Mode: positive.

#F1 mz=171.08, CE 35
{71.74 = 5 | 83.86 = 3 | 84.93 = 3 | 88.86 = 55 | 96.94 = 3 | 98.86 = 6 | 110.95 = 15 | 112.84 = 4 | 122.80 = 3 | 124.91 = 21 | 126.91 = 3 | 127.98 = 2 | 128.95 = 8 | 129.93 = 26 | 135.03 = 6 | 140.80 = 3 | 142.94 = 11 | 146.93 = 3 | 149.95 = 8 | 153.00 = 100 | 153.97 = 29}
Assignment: Ion formula probably C7H11N2O3+. This spectrum alone may not be enough to confirm it. RT = 1323 s

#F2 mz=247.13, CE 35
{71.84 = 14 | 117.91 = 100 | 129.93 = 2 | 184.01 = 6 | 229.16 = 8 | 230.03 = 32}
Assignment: Ion formula probably C10H19N2O5+. This spectrum alone may not be enough to confirm it. RT = 1640 s

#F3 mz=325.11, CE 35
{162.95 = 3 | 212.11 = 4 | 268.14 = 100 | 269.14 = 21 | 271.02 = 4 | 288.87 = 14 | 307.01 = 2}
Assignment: Ion formula probably C12H21O10+. This spectrum alone may not be enough to confirm it. RT = 1333 s

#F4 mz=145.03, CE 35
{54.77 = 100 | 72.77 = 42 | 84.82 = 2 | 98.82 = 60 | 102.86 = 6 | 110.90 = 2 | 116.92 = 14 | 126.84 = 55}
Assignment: Ion formula probably C6H9O2S+. This spectrum alone may not be enough to confirm it. RT = 1640 s

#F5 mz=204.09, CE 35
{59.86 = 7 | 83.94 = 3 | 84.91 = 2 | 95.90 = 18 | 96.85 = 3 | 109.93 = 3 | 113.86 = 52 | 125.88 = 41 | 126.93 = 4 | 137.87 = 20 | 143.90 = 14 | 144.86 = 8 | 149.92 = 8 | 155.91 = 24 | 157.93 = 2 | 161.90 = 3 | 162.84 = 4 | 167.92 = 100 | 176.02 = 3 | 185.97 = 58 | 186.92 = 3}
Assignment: Ion formula probably C8H14NO5+. This spectrum alone may not be enough to confirm it. RT = 1283 s

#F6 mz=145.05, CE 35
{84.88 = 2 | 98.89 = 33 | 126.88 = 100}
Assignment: Ion formula probably C6H9O4+. This spectrum alone may not be enough to confirm it. RT = 1375 s

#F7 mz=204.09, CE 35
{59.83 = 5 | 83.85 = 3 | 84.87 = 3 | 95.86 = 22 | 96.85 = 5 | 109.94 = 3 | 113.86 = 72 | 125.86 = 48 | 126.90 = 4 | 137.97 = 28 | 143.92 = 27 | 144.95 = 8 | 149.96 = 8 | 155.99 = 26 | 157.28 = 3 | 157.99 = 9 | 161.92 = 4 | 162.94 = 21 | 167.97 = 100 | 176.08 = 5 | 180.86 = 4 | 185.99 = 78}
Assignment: Ion formula probably C8H14NO5+. This spectrum alone may not be enough to confirm it. RT = 1581 s

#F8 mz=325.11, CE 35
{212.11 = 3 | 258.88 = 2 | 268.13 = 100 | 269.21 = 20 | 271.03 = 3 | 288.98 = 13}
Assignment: Ion formula probably C12H21O10+. This spectrum alone may not be enough to confirm it. RT = 1364 s

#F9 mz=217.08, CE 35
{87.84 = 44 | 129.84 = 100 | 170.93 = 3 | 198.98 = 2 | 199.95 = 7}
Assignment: Ion formula probably C8H13N2O5+. This spectrum alone may not be enough to confirm it. RT = 1244 s

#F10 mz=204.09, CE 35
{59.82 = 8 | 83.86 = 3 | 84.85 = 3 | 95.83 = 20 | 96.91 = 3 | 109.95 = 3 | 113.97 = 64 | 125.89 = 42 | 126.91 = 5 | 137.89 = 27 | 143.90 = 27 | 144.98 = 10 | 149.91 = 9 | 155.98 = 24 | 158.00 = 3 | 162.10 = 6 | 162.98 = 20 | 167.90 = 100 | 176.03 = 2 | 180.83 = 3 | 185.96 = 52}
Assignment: Ion formula probably C8H14NO5+. This spectrum alone may not be enough to confirm it. RT = 1554 s

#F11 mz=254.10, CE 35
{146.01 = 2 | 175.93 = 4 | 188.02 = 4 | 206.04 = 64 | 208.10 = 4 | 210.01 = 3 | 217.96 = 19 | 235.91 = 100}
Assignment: Ion formula probably C12H16NO5+. This spectrum alone may not be enough to confirm it. RT = 1567 s

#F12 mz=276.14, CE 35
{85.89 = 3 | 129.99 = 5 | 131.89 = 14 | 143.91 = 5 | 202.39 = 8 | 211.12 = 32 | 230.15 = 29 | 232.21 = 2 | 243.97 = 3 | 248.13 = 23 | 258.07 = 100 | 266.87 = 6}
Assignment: Ion formula probably C12H22NO6+. This spectrum alone may not be enough to confirm it. RT = 1510 s

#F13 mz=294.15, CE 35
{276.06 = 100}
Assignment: Ion formula probably C12H24NO7+. This spectrum alone may not be enough to confirm it. RT = 1520 s

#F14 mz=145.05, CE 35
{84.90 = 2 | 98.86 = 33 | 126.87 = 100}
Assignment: Ion formula probably C6H9O4+. This spectrum alone may not be enough to confirm it. RT = 1272 s

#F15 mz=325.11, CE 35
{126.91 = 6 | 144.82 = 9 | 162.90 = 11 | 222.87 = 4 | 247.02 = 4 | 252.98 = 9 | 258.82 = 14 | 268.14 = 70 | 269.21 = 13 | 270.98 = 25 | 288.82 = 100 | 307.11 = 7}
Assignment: Ion formula probably C12H21O10+. This spectrum alone may not be enough to confirm it. RT = 1219 s

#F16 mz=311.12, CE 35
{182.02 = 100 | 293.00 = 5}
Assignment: Ion formula probably C14H19N2O6+. This spectrum alone may not be enough to confirm it. RT = 1172 s

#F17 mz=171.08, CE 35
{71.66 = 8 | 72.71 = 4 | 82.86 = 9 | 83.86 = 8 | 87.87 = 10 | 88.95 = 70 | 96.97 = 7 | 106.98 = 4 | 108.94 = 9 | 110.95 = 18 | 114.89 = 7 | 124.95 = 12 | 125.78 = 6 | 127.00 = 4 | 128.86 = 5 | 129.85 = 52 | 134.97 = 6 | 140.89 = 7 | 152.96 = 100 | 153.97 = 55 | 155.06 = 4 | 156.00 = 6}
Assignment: Ion formula probably C7H11N2O3+. This spectrum alone may not be enough to confirm it. RT = 1301 s

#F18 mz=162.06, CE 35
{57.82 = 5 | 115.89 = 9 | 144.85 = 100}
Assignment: Ion formula probably C6H12NO2S+. This spectrum alone may not be enough to confirm it. RT = 1622 s

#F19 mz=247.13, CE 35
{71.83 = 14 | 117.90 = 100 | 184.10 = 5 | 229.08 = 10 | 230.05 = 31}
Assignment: Ion formula probably C10H19N2O5+. This spectrum alone may not be enough to confirm it. RT = 1671 s

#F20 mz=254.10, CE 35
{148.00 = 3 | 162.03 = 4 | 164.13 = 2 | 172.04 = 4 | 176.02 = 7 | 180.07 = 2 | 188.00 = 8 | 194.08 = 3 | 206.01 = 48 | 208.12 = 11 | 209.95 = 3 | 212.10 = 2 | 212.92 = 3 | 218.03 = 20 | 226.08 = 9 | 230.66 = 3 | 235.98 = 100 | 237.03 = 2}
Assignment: Ion formula probably C12H16NO5+. This spectrum alone may not be enough to confirm it. RT = 1659 s

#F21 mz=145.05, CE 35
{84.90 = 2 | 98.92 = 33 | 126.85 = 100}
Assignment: Ion formula probably C6H9O4+. This spectrum alone may not be enough to confirm it. RT = 1402 s

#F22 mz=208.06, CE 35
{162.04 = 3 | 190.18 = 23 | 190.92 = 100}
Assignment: Ion formula probably C7H14NO4S+. This spectrum alone may not be enough to confirm it. RT = 1416 s

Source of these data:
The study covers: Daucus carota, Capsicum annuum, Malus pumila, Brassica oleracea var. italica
MS platform: LTQ-FT (Thermo Fisher Scientific)
Sample metadata: tissue: peeled bulb; isolate: KDRI2022_SE62_KP012; organism: Allium cepa
Dataset: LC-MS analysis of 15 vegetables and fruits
